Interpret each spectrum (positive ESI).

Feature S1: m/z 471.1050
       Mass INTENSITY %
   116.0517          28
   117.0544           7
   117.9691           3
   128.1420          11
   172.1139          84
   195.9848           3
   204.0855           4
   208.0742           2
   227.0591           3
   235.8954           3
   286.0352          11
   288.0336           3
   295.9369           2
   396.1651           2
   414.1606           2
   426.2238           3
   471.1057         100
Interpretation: Probably not a sample metabolite as such: aluminium adduct ion, AlC17H25O12Na+. tR 6.8 min.

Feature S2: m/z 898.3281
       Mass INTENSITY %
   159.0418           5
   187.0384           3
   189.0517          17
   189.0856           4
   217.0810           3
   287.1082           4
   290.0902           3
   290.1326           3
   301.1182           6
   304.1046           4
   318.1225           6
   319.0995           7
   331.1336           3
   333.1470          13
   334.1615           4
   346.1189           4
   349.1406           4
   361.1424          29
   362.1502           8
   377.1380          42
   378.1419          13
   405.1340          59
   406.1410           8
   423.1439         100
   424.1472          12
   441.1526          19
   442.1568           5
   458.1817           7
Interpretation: Best ion formula, uncertain: C48H52NO16+. tR 3.4 min.
Annotated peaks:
  287.1082 = C20H15O2+
  333.1470 = C22H21O3+
  349.1406 = C22H21O4+
  361.1424 = C23H21O4+
  377.1380 = C23H21O5+
  405.1340 = C24H21O6+
  423.1439 = C24H23O7+

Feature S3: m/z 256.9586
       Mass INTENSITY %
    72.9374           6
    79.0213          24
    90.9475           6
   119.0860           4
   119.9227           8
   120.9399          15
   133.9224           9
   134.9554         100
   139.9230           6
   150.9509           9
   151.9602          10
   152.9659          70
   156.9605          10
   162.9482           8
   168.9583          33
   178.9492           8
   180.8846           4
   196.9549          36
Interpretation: Likely inorganic or metal-containing ion. tR 8.0 min.

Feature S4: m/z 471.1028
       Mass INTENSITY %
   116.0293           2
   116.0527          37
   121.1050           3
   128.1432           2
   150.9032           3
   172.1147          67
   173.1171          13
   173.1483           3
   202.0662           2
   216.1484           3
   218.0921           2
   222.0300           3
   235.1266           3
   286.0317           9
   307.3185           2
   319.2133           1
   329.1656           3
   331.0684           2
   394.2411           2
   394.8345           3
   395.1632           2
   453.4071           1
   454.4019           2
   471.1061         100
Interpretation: Probably not a sample metabolite as such: aluminium adduct ion, AlC17H25O12Na+. tR 5.3 min.

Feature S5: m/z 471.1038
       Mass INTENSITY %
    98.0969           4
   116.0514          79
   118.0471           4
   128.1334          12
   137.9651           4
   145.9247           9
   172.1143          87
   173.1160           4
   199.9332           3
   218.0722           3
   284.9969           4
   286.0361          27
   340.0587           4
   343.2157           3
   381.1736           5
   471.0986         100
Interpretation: Probably not a sample metabolite as such: aluminium adduct ion, AlC17H25O12Na+. tR 6.5 min.

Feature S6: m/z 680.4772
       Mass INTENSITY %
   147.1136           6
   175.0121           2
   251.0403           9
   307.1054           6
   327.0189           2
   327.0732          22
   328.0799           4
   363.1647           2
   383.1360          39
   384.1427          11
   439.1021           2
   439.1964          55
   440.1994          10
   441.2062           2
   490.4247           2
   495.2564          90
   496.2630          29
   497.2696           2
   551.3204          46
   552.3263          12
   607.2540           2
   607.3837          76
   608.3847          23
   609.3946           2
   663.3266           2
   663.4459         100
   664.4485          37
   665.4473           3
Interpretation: Best ion formula, uncertain: C42H67NO4P+. A better scan would help confirm this. tR 6.9 min.

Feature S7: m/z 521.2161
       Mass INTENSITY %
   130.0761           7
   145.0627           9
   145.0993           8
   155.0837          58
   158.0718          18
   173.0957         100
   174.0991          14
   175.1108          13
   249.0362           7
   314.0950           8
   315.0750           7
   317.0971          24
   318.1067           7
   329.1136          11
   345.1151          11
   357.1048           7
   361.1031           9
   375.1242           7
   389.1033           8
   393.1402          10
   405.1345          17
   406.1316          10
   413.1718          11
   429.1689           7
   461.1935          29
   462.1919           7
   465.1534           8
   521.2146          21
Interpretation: Best ion formula, uncertain: C30H33O8+. tR 3.6 min.
Annotated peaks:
  145.0993 = C11H13+
  155.0837 = C12H11+
  173.0957 = C12H13O+
  175.1108 = C12H15O+
  329.1136 = C22H17O3+ loss of C8H16O5
  345.1151 = C22H17O4+ loss of C8H16O4
  361.1031 = C22H17O5+ loss of C8H16O3
  375.1242 = C23H19O5+ loss of C7H14O3
  389.1033 = C23H17O6+ loss of C7H16O2
  405.1345 = C24H21O6+ loss of C6H12O2
  413.1718 = C27H25O4+ loss of C3H8O4
  429.1689 = C27H25O5+ loss of C3H8O3
  461.1935 = C28H29O6+ loss of C2H4O2
  465.1534 = C26H25O8+ loss of C4H8
  521.2146 = C30H33O8+ precursor

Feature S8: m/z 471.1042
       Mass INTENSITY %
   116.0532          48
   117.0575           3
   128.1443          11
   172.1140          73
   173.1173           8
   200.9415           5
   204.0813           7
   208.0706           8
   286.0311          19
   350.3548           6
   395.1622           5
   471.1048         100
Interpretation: Probably not a sample metabolite as such: aluminium adduct ion, AlC17H25O12Na+. tR 7.1 min.

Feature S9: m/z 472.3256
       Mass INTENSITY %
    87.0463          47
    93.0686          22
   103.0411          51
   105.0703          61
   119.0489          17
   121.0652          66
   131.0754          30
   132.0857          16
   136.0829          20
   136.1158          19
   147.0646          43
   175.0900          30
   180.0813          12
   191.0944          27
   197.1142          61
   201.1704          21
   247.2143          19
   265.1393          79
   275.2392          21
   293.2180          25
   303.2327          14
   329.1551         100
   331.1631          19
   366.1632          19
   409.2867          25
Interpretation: Ion formula C25H46NO7+; adduct and structure open. A better scan would help confirm this. tR 4.2 min.

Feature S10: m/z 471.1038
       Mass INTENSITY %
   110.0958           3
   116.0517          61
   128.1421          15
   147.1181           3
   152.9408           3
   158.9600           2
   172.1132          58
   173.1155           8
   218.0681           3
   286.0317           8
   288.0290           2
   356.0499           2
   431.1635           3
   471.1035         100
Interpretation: Probably not a sample metabolite as such: aluminium adduct ion, AlC17H25O12Na+. tR 7.1 min.

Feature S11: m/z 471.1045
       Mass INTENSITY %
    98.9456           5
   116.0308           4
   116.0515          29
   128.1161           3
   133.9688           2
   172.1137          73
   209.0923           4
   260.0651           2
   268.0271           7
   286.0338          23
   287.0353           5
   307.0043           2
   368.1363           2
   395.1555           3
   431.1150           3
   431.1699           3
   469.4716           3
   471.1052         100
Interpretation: Probably not a sample metabolite as such: aluminium adduct ion, AlC17H25O12Na+. tR 6.1 min.

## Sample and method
MS platform: Maxis II HD Bruker q-TOF
Study design: A spectral library of natural product standards from the NIH NGC collection, analysed by untargeted LC-MS/MS in positive ionization mode. Each run is a pooled well of pure compounds from a 96-well plate, so there are no experimental groups to compare.
Run type: standard
Material: (E)-4-hydroxy-4-[4-hydroxy-2-[(E)-6-hydroxyhept-1-enyl]cyclopentyl]but-2-enoic acid
Title: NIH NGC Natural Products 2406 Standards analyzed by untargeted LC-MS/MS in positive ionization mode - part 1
